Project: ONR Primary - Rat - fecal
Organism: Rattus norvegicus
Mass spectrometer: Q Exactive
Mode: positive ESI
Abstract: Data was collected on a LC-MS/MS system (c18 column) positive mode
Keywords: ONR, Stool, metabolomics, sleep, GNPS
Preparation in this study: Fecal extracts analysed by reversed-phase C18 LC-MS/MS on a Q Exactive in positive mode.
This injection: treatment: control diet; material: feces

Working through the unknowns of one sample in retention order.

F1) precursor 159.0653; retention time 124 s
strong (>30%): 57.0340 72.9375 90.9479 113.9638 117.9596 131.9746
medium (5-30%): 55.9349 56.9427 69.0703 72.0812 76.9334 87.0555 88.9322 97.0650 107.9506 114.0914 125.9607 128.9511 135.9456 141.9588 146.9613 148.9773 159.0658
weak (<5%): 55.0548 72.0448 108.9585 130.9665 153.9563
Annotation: Ion formula probably C7H11O4+. This spectrum alone may not be enough to confirm it. Much of the strong signal is not assigned to this ion.

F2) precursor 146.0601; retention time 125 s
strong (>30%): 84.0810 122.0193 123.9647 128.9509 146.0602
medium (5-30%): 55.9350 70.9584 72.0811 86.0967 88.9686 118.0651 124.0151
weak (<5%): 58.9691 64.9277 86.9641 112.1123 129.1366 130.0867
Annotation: Ion formula probably C9H8NO+. A better scan would help confirm this. Much of the strong signal is not assigned to this ion.

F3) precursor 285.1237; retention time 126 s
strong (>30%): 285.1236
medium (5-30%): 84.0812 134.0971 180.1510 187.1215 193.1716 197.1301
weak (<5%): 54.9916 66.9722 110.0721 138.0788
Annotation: Ion formula probably C16H17N2O3+. This ion alone may not settle the call. Confidence 0.64.
Fragment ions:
- m/z 84.0812 C5H10N+
- m/z 134.0971 C9H12N+ loss of C7H5NO3
- m/z 138.0788 C7H10N2O+•
- m/z 285.1236 C16H17N2O3+ (precursor)

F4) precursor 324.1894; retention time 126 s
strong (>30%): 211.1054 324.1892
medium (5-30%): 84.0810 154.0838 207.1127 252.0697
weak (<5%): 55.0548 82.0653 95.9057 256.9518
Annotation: Ion C14H27N3NaO4+, likely [M+Na]+ of C14H27N3O4; structure open. Confidence 0.72.
Fragment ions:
- m/z 55.0548 C4H7+
- m/z 82.0653 C5H8N+
- m/z 84.0810 C5H10N+
- m/z 154.0838 C6H13NNaO2+ loss of C8H14N2O2
- m/z 207.1127 C11H15N2O2+ loss of C3H12NNaO2
- m/z 211.1054 C8H16N2NaO3+ loss of C6H11NO
- m/z 324.1892 C14H27N3NaO4+ (precursor)

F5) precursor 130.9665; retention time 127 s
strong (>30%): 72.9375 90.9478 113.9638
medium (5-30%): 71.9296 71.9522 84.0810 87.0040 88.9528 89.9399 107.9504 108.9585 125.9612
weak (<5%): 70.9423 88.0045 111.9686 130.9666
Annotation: Reads as inorganic or metal-containing ion. Confidence 0.80.

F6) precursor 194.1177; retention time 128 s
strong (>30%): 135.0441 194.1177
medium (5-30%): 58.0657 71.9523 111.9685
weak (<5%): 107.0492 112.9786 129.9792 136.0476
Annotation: [M]+ of C11H16NO2; a weak lead is (4-carboxyphenyl)methyl-trimethylazanium, C[N+](C)(C)Cc1ccc(C(=O)O)cc1 or something close to it. Confidence 0.52.
Candidates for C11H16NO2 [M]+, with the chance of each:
- (4-carboxyphenyl)methyl-trimethylazanium, C[N+](C)(C)Cc1ccc(C(=O)O)cc1, p=0.48
- (3-carboxyphenyl)methyl-trimethylazanium, C[N+](C)(C)Cc1cccc(C(=O)O)c1, p=0.06
- other, p=0.46
Fragment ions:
- m/z 58.0657 C3H8N+ loss of C8H8O2
- m/z 107.0492 C7H7O+ loss of C4H9NO
- m/z 135.0441 C8H7O2+ loss of C3H9N
- m/z 194.1177 C11H16NO2+ (precursor)

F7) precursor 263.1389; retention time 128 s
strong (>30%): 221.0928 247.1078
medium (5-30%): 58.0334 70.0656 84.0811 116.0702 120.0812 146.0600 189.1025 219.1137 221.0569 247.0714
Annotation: Ion formula probably C14H19N2O3+. Confidence 0.72.
Fragment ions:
- m/z 70.0656 C4H8N+ loss of C10H11NO3
- m/z 84.0811 C5H10N+ loss of C9H9NO3
- m/z 116.0702 C5H10NO2+ loss of C9H9NO
- m/z 120.0812 C8H10N+ loss of C6H9NO3
- m/z 146.0600 C9H8NO+ loss of C5H11NO2
- m/z 189.1025 C11H13N2O+ loss of C3H6O2
- m/z 219.1137 C12H15N2O2+ loss of C2H4O
- m/z 221.0928 C11H13N2O3+ loss of C3H6
- m/z 247.1078 C13H15N2O3+ loss of CH4

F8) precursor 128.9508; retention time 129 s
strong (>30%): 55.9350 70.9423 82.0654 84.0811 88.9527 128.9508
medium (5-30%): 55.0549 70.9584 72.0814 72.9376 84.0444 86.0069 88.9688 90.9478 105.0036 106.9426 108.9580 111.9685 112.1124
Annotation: Likely iron adduct ion: FeC2H3NO2+. Confidence 0.97.
